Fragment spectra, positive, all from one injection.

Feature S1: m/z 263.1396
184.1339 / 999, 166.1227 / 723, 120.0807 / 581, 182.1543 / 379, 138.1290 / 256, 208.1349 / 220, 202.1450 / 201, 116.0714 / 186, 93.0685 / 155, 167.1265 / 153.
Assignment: Ion formula probably C14H19N2O3+. RT 159 s.

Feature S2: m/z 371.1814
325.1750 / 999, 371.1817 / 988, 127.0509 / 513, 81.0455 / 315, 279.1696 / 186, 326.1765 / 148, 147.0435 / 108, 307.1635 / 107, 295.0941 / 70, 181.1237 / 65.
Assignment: Candidate ion formulas, none certain: C17H27N2O7+ (score 0.81, explains 80%). If right, neutral C17H26N2O7, [M+H]+. Under C17H27N2O7+: assigned ions: 325.1750 C16H25N2O5+, 279.1696 C15H23N2O3+, 181.1237 C11H17O2+, 147.0435 C9H7O2+, 127.0509 C5H7N2O2+, 81.0455 C4H5N2+. Mass differences fit CH2O2 to 325.1750. RT 178 s.

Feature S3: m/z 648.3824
133.0873 / 999 "C6H13O3+", 631.3547 / 628 "C28H55O15+", 89.0599 / 465 "C4H9O2+", 177.1139 / 440 "C8H17O4+", 155.0714 / 352 "C8H11O3+", 173.0838 / 280, 87.0443 / 223 "C4H7O2+", 131.0704 / 197 "C6H11O3+", 111.0449 / 178 "C6H7O2+", 99.0451 / 144 "C5H7O2+".
Assignment: Ion formula C28H58NO15+; adduct and structure open. A better scan would help confirm this. RT 206 s.

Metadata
Organism: Rhinoceros unicornis
Acquired on: maXis
Study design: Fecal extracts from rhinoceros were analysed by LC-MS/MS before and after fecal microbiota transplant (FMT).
Sample: extract: methanol; material: feces; method: maXis C18 UHPLC positive
Dataset: SD Zoo - Rhino FMT - Maxis
Keywords: Rhino, fecal
